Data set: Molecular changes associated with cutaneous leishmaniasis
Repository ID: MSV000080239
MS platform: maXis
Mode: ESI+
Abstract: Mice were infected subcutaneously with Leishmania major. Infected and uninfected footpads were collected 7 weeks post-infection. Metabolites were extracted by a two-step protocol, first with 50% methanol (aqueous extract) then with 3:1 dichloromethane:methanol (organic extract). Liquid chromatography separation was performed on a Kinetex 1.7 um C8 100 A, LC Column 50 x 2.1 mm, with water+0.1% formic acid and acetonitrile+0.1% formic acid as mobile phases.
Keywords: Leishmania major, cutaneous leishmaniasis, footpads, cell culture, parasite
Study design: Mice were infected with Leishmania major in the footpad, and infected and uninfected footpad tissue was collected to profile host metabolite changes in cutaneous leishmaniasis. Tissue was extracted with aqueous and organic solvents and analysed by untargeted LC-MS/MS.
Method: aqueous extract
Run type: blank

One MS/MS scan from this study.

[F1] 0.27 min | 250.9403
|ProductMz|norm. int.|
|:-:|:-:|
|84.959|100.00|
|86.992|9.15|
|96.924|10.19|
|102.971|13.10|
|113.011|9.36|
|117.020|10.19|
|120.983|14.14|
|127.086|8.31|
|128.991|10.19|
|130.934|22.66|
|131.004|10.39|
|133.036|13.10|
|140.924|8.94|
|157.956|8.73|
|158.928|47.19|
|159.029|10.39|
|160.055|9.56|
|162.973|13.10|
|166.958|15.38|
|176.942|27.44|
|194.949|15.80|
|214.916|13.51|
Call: Precursor loses C2H2O3 to 176.942. No formula scored well. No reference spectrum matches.
